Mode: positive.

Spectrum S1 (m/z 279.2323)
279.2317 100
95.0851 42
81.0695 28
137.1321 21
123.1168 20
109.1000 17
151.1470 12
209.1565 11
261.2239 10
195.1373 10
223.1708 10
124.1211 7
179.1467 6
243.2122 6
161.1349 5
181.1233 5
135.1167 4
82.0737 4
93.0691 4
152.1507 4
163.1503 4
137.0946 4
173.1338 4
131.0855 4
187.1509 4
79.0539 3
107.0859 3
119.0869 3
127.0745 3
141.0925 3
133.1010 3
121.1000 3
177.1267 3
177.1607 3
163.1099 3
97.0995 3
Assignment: Tentative composition C18H31O2+. A better scan would help confirm this. Confidence 0.90. Retention time: 342 s.
Assigned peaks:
  79.0539 C6H7+
  81.0695 C6H9+
  93.0691 C7H9+
  95.0851 C7H11+
  107.0859 C8H11+
  109.1000 C8H13+
  121.1000 C9H13+
  123.1168 C9H15+
  127.0745 C7H11O2+
  131.0855 C10H11+
  133.1010 C10H13+
  135.1167 C10H15+
  137.1321 C10H17+
  151.1470 C11H19+
  177.1267 C12H17O+
  195.1373 C12H19O2+ (C6H12 lost)
  279.2317 C18H31O2+ precursor

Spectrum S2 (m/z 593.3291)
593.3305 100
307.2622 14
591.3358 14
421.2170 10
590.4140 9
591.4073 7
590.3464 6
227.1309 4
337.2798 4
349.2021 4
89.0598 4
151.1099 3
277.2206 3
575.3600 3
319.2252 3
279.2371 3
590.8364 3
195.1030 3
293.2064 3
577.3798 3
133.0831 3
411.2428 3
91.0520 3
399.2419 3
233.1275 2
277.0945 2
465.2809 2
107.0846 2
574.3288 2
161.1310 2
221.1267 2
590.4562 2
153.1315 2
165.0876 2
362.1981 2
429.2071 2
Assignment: Tentative composition C30H50NaO10+. Another ion of the same compound would help confirm this. Retention time: 346 s.

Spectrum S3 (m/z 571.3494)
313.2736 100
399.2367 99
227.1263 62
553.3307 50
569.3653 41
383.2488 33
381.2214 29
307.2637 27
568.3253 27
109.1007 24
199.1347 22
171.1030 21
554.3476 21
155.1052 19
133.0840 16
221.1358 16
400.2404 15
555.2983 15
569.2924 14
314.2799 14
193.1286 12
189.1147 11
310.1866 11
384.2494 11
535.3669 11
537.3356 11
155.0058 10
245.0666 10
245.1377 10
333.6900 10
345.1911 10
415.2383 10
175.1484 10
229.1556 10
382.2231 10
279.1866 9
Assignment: Tentative composition C30H51O10+. A better scan would help confirm this. Retention time: 346 s.

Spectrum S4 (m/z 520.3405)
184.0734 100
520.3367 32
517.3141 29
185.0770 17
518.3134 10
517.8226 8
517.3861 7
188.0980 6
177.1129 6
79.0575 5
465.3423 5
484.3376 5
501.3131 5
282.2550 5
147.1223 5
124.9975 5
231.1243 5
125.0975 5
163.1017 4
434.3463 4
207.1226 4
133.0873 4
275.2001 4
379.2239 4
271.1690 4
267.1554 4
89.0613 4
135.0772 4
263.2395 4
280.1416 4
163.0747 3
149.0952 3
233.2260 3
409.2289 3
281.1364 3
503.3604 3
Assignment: Tentatively the lipid LPC 18:2 (C26H50NO7P, [M+H]+). Confidence 0.58. Retention time: 341 s.
Assigned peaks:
  184.0734 C5H15NO4P+
  275.2001 C18H27O2+
  379.2239 C18H36O6P+
  520.3367 C26H51NO7P+ precursor

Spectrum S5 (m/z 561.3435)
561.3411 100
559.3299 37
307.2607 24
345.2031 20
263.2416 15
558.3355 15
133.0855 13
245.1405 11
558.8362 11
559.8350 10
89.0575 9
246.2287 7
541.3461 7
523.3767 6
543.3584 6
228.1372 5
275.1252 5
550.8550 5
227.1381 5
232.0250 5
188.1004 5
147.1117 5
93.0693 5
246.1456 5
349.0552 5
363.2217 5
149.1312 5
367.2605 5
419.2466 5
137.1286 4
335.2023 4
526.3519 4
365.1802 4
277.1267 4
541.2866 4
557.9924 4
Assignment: Tentative composition C32H49O8+. A better scan would help confirm this. Retention time: 345 s.

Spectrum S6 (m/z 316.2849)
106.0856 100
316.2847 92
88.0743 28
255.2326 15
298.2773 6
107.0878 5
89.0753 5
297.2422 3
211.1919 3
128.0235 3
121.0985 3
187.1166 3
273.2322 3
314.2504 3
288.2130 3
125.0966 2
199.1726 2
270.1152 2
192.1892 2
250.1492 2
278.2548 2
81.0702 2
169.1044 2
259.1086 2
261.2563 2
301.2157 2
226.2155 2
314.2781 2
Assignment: C18H38NO3+; most likely C18H37NO3 as [M+H]+. No structure assigned. A better scan would help confirm this. Confidence 0.87. Retention time: 343 s.
Chance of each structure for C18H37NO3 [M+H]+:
  N,N-bis(2-hydroxyethyl)tetradecanamide, CCCCCCCCCCCCCC(=O)N(CCO)CCO, p=39%
  something else, p=61%
Assigned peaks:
  106.0856 C4H12NO2+
  316.2847 C18H38NO3+ precursor

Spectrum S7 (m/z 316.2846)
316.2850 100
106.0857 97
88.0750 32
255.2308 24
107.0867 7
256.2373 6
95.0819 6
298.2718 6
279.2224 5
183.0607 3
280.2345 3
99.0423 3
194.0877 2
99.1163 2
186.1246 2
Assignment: Tentatively N,N-bis(2-hydroxyethyl)tetradecanamide, CCCCCCCCCCCCCC(=O)N(CCO)CCO or a related isomer (C18H37NO3, [M+H]+). A better scan would help confirm this. Confidence 0.62. Retention time: 344 s.
Chance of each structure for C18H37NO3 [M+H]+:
  N,N-bis(2-hydroxyethyl)tetradecanamide, CCCCCCCCCCCCCC(=O)N(CCO)CCO, p=62%
  something else, p=38%
Assigned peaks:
  88.0750 C4H10NO+
  106.0857 C4H12NO2+
  255.2308 C16H31O2+ (C2H7NO lost)
  316.2850 C18H38NO3+ precursor

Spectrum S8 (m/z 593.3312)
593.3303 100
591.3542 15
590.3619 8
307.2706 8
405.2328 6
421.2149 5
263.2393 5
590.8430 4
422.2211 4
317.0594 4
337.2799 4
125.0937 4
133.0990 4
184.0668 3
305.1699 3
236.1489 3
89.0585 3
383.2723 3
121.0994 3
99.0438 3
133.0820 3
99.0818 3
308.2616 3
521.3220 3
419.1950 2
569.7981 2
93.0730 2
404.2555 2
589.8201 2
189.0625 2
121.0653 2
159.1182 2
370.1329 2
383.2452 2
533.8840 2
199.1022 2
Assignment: Tentative composition C30H50NaO10+. Another ion of the same compound would help confirm this. Retention time: 345 s.

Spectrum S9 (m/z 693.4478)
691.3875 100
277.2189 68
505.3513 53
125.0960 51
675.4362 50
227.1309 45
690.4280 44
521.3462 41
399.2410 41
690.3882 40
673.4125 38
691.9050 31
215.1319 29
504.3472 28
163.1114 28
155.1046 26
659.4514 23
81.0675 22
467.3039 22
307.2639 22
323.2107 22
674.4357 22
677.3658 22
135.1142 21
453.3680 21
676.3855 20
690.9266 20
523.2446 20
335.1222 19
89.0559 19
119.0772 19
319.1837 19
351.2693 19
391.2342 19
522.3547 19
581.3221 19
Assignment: Losses from the precursor: H2O to 675.4362. Fragments with one fitting formula: 163.1114 C11H15O+, 125.0960 C8H13O+. Retention time: 343 s.

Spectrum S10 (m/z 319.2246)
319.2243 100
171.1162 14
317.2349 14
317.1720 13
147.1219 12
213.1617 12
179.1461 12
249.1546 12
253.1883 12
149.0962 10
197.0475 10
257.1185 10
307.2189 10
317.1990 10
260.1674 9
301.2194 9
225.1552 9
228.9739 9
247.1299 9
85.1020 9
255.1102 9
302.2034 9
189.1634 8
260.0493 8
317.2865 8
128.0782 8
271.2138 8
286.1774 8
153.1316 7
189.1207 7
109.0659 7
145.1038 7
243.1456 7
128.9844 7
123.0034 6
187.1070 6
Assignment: Tentative composition C18H32NaO3+. A better scan would help confirm this. Retention time: 342 s.

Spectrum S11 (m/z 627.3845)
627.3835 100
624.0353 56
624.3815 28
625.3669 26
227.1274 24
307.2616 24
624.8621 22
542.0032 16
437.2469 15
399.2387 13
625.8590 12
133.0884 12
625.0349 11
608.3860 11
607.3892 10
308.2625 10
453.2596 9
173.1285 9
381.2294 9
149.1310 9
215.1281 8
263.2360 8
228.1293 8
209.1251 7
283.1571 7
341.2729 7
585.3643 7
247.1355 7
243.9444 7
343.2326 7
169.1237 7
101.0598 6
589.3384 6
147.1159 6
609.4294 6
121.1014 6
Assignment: Tentative composition C35H56NaO8+. A better scan would help confirm this. Retention time: 345 s.

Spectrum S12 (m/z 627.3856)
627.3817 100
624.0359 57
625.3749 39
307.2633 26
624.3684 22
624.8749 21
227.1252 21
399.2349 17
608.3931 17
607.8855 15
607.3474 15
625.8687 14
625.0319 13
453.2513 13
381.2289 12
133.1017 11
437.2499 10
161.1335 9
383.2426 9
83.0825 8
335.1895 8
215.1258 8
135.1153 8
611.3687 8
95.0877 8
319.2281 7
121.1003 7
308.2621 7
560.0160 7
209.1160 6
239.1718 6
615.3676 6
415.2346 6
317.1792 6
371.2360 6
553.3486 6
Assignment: Tentative composition C35H56NaO8+. A better scan would help confirm this. Retention time: 343 s.

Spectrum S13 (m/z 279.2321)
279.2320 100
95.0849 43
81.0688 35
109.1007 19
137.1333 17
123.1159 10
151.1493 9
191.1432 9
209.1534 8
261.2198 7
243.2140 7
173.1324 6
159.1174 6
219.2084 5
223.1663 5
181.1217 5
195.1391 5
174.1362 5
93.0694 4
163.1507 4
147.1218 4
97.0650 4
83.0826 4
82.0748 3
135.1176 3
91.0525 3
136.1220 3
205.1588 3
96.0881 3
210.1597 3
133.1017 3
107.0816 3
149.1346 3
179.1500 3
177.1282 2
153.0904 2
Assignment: Ion formula C18H31O2+; adduct and structure open. A better scan would help confirm this. Confidence 0.98. Retention time: 341 s.
Assigned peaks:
  81.0688 C6H9+
  93.0694 C7H9+
  95.0849 C7H11+
  97.0650 C6H9O+
  109.1007 C8H13+
  123.1159 C9H15+
  133.1017 C10H13+
  153.0904 C9H13O2+
  181.1217 C11H17O2+ (C7H14 lost)
  191.1432 C13H19O+ (C5H12O lost)
  205.1588 C14H21O+ (C4H10O lost)
  209.1534 C13H21O2+ (C5H10 lost)
  261.2198 C18H29O+ (H2O lost)
  279.2320 C18H31O2+ precursor

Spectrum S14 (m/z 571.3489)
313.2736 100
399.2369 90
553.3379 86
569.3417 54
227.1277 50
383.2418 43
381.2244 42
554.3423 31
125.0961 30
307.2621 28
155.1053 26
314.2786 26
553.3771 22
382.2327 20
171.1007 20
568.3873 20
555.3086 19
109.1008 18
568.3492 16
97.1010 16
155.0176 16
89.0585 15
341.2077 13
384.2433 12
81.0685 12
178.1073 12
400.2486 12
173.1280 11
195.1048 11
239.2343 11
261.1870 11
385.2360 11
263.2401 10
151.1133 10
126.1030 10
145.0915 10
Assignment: Tentative composition C30H51O10+. A better scan would help confirm this. Confidence 0.79. Retention time: 345 s.
Assigned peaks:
  89.0585 C4H9O2+
  97.1010 C7H13+
  109.1008 C8H13+
  125.0961 C8H13O+
  155.0176 C3H7O7+
  155.1053 C9H15O2+
  171.1007 C9H15O3+
  227.1277 C12H19O4+
  307.2621 C20H35O2+
  313.2736 C19H37O3+
  382.2327 C21H34O6+•
  383.2418 C21H35O6+
  399.2369 C21H35O7+
  553.3379 C30H49O9+ (H2O lost)

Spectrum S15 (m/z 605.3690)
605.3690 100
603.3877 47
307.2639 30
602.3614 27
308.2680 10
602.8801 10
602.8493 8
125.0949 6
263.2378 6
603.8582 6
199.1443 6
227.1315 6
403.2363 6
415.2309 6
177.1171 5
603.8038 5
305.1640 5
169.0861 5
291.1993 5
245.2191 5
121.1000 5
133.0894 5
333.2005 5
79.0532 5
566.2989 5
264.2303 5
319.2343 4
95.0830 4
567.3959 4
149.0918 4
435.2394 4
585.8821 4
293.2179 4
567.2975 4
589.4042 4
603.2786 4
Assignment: Tentative composition C34H53O9+. A better scan would help confirm this. Retention time: 346 s.

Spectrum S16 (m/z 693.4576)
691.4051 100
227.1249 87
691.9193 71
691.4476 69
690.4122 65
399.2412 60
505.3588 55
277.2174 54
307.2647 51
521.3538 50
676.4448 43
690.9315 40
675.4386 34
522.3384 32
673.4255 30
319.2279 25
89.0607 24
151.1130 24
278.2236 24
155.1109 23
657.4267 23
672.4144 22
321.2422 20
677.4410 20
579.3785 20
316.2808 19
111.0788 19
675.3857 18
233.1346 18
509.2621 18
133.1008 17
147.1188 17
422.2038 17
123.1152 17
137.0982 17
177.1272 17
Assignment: Fragments with one fitting formula: 133.1008 C10H13+. Retention time: 343 s.
